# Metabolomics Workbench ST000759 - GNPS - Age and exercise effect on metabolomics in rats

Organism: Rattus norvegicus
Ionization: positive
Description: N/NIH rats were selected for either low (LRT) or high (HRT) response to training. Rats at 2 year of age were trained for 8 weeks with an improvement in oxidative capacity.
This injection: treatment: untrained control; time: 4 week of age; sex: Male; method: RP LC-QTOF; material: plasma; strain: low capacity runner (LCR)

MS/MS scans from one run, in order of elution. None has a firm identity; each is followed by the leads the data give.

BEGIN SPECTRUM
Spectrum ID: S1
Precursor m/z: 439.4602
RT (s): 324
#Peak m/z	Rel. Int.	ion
59.065	61
88.112	999	C5H14N+
149.023	121
239.147	134
352.357	205	C23H46NO+ loss of C5H13N
368.195	58
422.344	46
439.463	768	C28H59N2O+ precursor
END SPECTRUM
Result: Tentative composition C28H59N2O+.

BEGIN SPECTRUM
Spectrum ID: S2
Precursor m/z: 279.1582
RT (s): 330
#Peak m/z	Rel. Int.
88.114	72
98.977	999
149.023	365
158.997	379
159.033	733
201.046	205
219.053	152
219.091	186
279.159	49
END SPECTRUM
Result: Likely calcium adduct ion: CaC10H27N2O4+.

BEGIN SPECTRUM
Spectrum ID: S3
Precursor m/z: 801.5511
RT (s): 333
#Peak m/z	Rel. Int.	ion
219.174	999	C15H23O+
784.525	217	C48H70N3O6+ loss of NH3
801.551	859	C48H73N4O6+ precursor
END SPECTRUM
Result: Tentatively Irganox 3114, CC(C)(C)c1cc(Cn2c(=O)n(Cc3cc(C(C)(C)C)c(O)c(C(C)(C)C)c3)c(=O)n(Cc3cc(C(C)(C)C)c(O)c(C(C)(C)C)c3)c2=O)cc(C(C)(C)C)c1O (C48H69N3O6, [M+NH4]+).
Possible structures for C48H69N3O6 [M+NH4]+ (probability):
- Irganox 3114, CC(C)(C)c1cc(Cn2c(=O)n(Cc3cc(C(C)(C)C)c(O)c(C(C)(C)C)c3)c(=O)n(Cc3cc(C(C)(C)C)c(O)c(C(C)(C)C)c3)c2=O)cc(C(C)(C)C)c1O, p=0.65
- other, p=0.35

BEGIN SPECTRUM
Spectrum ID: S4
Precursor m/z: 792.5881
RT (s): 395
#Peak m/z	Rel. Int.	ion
184.073	196	C5H15NO4P+
734.568	227
792.588	999	C46H83NO7P+ precursor
END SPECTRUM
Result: Ion C46H83NO7P+, likely [M+H]+ of C46H82NO7P; structure open. Class: Glycerophospholipids.

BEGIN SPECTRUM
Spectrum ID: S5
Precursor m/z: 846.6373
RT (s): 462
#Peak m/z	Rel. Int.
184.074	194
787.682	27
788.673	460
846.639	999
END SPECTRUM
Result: Tentative composition C48H90NNaO7P+. This ion alone may not settle the call.

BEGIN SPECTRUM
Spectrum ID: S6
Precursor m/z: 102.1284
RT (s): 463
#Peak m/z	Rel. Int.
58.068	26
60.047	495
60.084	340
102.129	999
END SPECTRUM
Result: Tentative composition C6H16N+.

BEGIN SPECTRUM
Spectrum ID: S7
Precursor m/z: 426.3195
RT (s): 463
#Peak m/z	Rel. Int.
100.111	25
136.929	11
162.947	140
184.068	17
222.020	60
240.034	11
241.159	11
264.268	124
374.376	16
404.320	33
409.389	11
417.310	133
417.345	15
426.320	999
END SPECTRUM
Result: Neutral losses: C6H10O5 to 264.268.

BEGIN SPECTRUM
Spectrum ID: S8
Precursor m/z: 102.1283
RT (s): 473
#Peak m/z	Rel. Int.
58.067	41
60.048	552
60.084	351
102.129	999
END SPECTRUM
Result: Tentative composition C6H16N+.

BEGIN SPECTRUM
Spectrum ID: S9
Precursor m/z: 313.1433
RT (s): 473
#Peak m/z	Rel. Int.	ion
91.055	754	C7H7+
149.024	999	C8H5O3+ loss of C11H16O
205.085	347
239.073	119
313.146	409	C19H21O4+ precursor
END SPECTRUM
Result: Likely Benzyl butyl phthalate, CCCCOC(=O)c1ccccc1C(=O)OCc1ccccc1 or a close isomer (C19H20O4, [M+H]+).
Possible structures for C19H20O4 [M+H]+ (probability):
- Benzyl butyl phthalate, CCCCOC(=O)c1ccccc1C(=O)OCc1ccccc1, p=0.45
- other, p=0.55

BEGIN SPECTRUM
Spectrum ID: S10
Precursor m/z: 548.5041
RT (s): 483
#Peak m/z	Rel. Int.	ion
107.050	173	C7H7O+
149.059	424	C9H9O2+
163.113	67	C11H15O+
167.070	206	C9H11O3+
219.174	45	C15H23O+
419.351	882	C27H47O3+ loss of C8H19N
475.415	999	C31H55O3+ loss of C4H11N
531.477	120	C35H63O3+ loss of NH3
548.503	869	C35H66NO3+ precursor
END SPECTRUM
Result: Likely Irganox 1076, CCCCCCCCCCCCCCCCCCOC(=O)CCc1cc(C(C)(C)C)c(O)c(C(C)(C)C)c1 or a close isomer (C35H62O3, [M+NH4]+).
Possible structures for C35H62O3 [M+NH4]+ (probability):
- Irganox 1076, CCCCCCCCCCCCCCCCCCOC(=O)CCc1cc(C(C)(C)C)c(O)c(C(C)(C)C)c1, p=0.39
- octadecyl 3-(2,3-ditert-butyl-4-hydroxyphenyl)propanoate, CCCCCCCCCCCCCCCCCCOC(=O)CCc1ccc(O)c(C(C)(C)C)c1C(C)(C)C, p=0.03
- other, p=0.58

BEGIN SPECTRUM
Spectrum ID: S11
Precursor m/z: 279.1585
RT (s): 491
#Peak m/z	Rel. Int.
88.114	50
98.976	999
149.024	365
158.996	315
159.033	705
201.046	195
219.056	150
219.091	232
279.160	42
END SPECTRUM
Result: Likely calcium adduct ion: CaC10H27N2O4+.

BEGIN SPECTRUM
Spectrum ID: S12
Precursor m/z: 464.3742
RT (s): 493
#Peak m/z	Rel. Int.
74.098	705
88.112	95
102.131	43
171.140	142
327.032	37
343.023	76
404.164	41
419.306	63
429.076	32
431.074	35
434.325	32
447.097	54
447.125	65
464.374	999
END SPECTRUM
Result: Tentative composition C28H50NO4+. This scan alone may not settle the call.

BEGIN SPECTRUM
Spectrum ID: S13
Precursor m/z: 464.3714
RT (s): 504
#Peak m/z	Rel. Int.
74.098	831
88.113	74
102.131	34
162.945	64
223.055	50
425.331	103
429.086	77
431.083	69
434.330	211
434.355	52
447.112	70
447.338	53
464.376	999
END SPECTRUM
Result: Tentative composition C28H50NO4+. This scan alone may not settle the call.

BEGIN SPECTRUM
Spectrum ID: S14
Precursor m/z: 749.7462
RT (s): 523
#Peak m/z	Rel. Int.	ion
88.114	190
184.074	29
264.270	116	C18H34N+
282.283	22
608.557	34
614.615	57
626.632	26
632.632	526	C42H82NO2+ loss of C6H15NO
644.634	150
650.647	154	C42H84NO3+ loss of C6H13N
662.652	31
708.350	47
749.747	999	C48H97N2O3+ precursor
END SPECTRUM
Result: Tentatively the lipid Cer 48:2;O2 (C48H93NO3, [M+NH4]+). This scan alone may not settle the call.

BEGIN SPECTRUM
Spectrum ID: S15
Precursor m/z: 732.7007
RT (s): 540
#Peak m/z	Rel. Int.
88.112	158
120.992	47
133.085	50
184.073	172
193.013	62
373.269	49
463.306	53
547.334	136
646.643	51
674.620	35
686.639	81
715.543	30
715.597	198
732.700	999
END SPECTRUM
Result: Fragments with one fitting formula: 88.112 C5H14N+.

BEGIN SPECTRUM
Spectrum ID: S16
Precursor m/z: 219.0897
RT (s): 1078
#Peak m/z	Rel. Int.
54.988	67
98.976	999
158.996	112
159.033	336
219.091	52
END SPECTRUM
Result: Reads as metal adduct ion.

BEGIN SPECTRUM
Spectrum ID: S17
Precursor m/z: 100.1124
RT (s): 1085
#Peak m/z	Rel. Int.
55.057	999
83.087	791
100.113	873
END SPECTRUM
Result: The ion is C6H14N+.

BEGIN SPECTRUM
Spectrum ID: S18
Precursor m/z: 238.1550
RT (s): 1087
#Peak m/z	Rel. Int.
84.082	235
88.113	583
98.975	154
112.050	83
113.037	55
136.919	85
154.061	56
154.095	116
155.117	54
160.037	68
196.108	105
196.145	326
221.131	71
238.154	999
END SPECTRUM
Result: Tentative formulas, best first: C12H20N3O2+, score 0.86. The first would be C12H19N3O2 as [M+H]+. Assuming C12H20N3O2+: main product ions: 196.145 C10H18N3O+, 196.108 C9H14N3O2+, 155.117 C8H15N2O+, 154.061 C6H8N3O2+, 112.050 C4H6N3O+, 88.113 C5H14N+, 84.082 C5H10N+. Neutral losses: C2H2O to 196.145, C3H6 to 196.108.

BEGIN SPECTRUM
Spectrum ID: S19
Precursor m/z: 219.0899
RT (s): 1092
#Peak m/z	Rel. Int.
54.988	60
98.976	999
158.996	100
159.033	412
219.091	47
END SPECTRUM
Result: Reads as metal adduct ion.
